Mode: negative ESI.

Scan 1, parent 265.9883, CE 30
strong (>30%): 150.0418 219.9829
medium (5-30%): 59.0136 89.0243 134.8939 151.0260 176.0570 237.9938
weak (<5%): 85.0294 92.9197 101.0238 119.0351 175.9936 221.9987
Mass differences fit CH2O2 to 219.9829. No confident formula. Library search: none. The spectrum may be mixed. Retention time: 71 s.

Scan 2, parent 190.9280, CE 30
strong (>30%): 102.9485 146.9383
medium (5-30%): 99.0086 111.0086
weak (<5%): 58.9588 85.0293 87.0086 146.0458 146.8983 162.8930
Reads as inorganic or metal-containing ion. (p = 0.80). Retention time: 70 s.

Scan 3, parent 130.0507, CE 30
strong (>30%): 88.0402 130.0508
C5H8NO3-; most likely C5H9NO3 as [M-H]-. No structure assigned. Likely class: Carboxylic acids and derivatives. (p = 0.87) The spectrum may be mixed. Retention time: 69 s.
Candidates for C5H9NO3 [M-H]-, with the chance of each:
N-acetylalanine, CC(=O)NC(C)C(=O)O, p=0.41
2-(1-hydroxyethenylamino)propanoic acid, C=C(O)NC(C)C(=O)O, p=0.11
N-Acetyl-beta-alanine, CC(=O)NCCC(=O)O, p=0.10
something else, p=0.38
Fragment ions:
88.0402: C3H6NO2- (C2H2O lost)
130.0508: C5H8NO3- precursor

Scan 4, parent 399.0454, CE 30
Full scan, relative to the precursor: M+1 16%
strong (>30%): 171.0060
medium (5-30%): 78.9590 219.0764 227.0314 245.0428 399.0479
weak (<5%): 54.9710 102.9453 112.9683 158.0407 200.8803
[M-H]- of C9H22O13P2; best candidate, uncertain: bis(glycerophospho)glycerol, O=P(O)(OCC(O)CO)OCC(O)COP(=O)(O)OCC(O)CO. (p = 0.62). Retention time: 74 s.
Candidates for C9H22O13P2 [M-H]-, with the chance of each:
bis(glycerophospho)glycerol, O=P(O)(OCC(O)CO)OCC(O)COP(=O)(O)OCC(O)CO, p=0.62
O=P(O)(OCC(O)CO)OP(=O)(OCC(O)CO)OCC(O)CO, p=0.03
something else, p=0.35
Fragment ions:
78.9590: O3P-
171.0060: C3H8O6P-
227.0314: C6H12O7P- (C3H9O6P lost)
245.0428: C6H14O8P- (C3H7O5P lost)
399.0479: C9H21O13P2- precursor

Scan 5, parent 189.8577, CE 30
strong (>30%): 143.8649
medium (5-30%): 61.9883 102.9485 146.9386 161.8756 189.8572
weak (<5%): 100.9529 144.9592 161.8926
Reads as inorganic or metal-containing ion. (p = 0.80). Retention time: 72 s.

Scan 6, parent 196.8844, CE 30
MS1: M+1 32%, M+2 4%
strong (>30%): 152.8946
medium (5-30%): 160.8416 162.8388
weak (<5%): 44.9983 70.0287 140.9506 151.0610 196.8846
Reads as inorganic or metal-containing ion. (p = 0.80). Retention time: 75 s.

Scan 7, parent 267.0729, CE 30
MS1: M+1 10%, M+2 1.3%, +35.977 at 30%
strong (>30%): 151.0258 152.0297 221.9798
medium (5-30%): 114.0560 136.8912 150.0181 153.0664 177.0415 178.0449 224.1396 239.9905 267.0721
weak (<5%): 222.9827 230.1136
C10H11N4O5-; most likely C10H12N4O5 as [M-H]-. No structure assigned. Some main peaks are unassigned, so the spectrum may be mixed. Retention time: 69 s.

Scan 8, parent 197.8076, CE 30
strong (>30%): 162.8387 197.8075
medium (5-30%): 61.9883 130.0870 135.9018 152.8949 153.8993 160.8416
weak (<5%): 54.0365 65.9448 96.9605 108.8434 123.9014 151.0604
Reads as inorganic or metal-containing ion. (p = 0.80). Retention time: 74 s.

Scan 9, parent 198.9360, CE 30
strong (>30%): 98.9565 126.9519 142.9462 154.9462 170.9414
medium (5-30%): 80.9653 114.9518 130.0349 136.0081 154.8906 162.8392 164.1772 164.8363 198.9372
Reads as inorganic or metal-containing ion. (p = 0.80). Retention time: 74 s.

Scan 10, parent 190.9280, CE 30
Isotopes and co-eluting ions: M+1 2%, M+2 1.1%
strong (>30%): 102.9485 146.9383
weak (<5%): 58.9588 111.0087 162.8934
Reads as inorganic or metal-containing ion. (p = 0.80). Retention time: 75 s.

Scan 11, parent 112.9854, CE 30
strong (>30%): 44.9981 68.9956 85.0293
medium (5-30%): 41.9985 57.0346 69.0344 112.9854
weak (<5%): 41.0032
C2F3O2-; most likely C2HF3O2 as [M-H]-. No structure assigned. Some main peaks are unassigned, so the spectrum may be mixed. Retention time: 74 s.

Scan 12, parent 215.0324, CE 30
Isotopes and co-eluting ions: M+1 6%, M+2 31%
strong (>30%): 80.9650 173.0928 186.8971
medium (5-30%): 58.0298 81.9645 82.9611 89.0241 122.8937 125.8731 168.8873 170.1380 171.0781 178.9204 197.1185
Reads as inorganic or metal-containing ion. (p = 0.80). Retention time: 71 s.

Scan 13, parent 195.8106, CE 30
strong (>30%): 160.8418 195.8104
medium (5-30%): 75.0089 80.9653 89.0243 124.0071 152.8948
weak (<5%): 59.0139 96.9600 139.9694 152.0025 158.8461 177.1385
Reads as inorganic or metal-containing ion. This scan alone may not settle the call. (p = 0.78). Retention time: 75 s.

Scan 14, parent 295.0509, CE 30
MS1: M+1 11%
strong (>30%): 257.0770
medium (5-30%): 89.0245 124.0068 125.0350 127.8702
[M+Cl]- of C10H14N2O6; best candidate, uncertain: 5-Methyluridine, Cc1cn(C2OC(CO)C(O)C2O)c(=O)[nH]c1=O. What was isolated is the M+2 isotope of that ion. (p = 0.64). Retention time: 72 s.

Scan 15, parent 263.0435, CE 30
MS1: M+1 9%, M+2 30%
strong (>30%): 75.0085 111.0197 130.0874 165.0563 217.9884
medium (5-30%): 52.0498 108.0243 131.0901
[M+Cl]- of C9H12N2O5; best candidate, uncertain: deoxyuridine, O=c1ccn(C2CC(O)C(CO)O2)c(=O)[nH]1. (p = 0.68). Retention time: 70 s.
Candidates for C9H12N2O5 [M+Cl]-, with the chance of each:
deoxyuridine, O=c1ccn(C2CC(O)C(CO)O2)c(=O)[nH]1, p=0.68
O=c1ccn(C2COC(CO)C2O)c(=O)[nH]1, p=0.04
CC1OC(n2ccc(=O)[nH]c2=O)C(O)C1O, p=0.03
something else, p=0.25
Fragment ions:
75.0085: C2H3O3- (C7H9ClN2O2 lost)
111.0197: C4H3N2O2- (C5H9ClO3 lost)
130.0874: C6H12NO2- (C3ClNO3 lost)
165.0563: C9H9O3- (H3ClN2O2 lost)

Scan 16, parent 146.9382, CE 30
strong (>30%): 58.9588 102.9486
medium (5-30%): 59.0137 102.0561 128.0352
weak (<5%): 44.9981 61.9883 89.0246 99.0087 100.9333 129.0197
Probably not a sample metabolite as such: iron adduct ion, FeC2H3O4-. (p = 0.97). Retention time: 72 s.

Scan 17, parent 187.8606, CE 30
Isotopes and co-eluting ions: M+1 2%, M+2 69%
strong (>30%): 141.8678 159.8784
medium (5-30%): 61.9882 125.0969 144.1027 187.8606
Reads as inorganic or metal-containing ion. (p = 0.80). Retention time: 75 s.

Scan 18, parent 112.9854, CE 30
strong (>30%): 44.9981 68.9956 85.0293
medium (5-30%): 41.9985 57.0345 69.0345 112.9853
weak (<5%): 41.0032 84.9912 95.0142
C2F3O2-; most likely C2HF3O2 as [M-H]-. No structure assigned. Some main peaks are unassigned, so the spectrum may be mixed. Retention time: 70 s.

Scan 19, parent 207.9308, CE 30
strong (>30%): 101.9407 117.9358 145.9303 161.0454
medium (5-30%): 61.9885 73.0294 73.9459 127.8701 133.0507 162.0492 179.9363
Reads as inorganic or metal-containing ion. (p = 0.80). Retention time: 74 s.

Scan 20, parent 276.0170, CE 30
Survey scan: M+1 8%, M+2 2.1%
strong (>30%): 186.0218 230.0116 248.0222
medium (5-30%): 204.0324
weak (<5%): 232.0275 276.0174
Ion formula probably C9H10NO7S-. (p = 0.67). Retention time: 72 s.
Fragment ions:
186.0218: C7H8NO3S- (C2H2O4 lost)
204.0324: C7H10NO4S- (C2O3 lost)
230.0116: C8H8NO5S- (CH2O2 lost)
248.0222: C8H10NO6S- (CO lost)
276.0174: C9H10NO7S- precursor

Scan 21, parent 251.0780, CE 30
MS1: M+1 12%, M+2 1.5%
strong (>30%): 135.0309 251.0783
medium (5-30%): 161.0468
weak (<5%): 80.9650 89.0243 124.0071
[M-H]- of C10H12N4O4; best candidate, uncertain: Deoxyinosine, O=c1[nH]cnc2c1ncn2C1CC(O)C(CO)O1. (p = 0.61). Retention time: 72 s.
Candidates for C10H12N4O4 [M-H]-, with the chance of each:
Deoxyinosine, O=c1[nH]cnc2c1ncn2C1CC(O)C(CO)O1, p=0.61
1-[4-hydroxy-5-(hydroxymethyl)oxolan-2-yl]-7H-purin-6-one, O=c1c2[nH]cnc2ncn1C1CC(O)C(CO)O1, p=0.03
something else, p=0.36
Fragment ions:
89.0243: C3H5O3- (C7H6N4O lost)
135.0309: C5H3N4O- (C5H8O3 lost)
161.0468: C7H5N4O- (C3H6O3 lost)
251.0783: C10H11N4O4- precursor

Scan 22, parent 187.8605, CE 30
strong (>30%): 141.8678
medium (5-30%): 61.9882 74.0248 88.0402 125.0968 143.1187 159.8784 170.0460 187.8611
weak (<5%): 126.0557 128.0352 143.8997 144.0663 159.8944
Reads as inorganic or metal-containing ion. (p = 0.80) The spectrum may be mixed. Retention time: 70 s.

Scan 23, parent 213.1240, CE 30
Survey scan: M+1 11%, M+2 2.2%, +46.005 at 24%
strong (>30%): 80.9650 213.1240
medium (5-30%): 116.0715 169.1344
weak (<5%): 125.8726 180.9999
Composition C10H17N2O3-; not identified further. Retention time: 72 s.

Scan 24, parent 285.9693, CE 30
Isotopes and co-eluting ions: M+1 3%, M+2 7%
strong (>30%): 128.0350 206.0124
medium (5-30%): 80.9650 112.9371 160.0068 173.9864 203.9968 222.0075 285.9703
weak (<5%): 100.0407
Mass differences fit SO3 to 206.0124. Tentative formulas, best first: C6H8NO8S2- (100% of fragment height). The first would be C6H9NO8S2 as [M-H]-. Assuming C6H8NO8S2-: fragment formulas: 222.0075 C6H8NO6S-, 206.0124 C6H8NO5S-, 203.9968 C6H6NO5S-, 173.9864 C5H4NO4S-, 160.0068 C5H6NO3S-, 128.0350 C5H6NO3-, 112.9371 HO3S2-, 100.0407 C4H6NO2-, 80.9650 HO3S-. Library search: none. Retention time: 74 s.

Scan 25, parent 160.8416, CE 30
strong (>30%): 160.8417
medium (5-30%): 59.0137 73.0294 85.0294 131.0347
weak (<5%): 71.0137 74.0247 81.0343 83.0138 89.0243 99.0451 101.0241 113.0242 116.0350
No confident formula. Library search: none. Retention time: 72 s.

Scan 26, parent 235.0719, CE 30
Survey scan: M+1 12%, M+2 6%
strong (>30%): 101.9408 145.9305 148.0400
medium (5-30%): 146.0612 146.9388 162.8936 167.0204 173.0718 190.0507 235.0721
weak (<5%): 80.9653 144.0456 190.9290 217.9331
Composition C11H11N2O4-; not identified further. Some main peaks are unassigned, so the spectrum may be mixed. Retention time: 73 s.

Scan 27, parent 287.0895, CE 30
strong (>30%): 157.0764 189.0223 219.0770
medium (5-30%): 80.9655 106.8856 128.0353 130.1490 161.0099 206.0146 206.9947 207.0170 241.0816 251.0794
No confident formula. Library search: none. The spectrum may be mixed. Retention time: 73 s.

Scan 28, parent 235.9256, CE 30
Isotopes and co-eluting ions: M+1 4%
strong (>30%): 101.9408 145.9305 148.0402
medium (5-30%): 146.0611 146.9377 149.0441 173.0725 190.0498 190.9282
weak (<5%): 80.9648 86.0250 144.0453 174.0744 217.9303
Reads as inorganic or metal-containing ion. This scan alone may not settle the call. (p = 0.78). Retention time: 72 s.

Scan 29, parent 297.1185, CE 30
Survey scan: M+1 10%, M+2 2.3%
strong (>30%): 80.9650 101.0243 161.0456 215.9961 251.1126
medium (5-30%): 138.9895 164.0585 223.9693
Composition C11H21O9-; not identified further. Retention time: 72 s.

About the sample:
Source: Mus musculus
Instrument: Thermo Orbitrap Exploris 120
Sample metadata: treatment: sodium fluoride (gavage); material: ileal contents; time: 8 weeks; dose: 24 mg/kg; strain: C57BL/6J; extract: 80% methanol-water
Study: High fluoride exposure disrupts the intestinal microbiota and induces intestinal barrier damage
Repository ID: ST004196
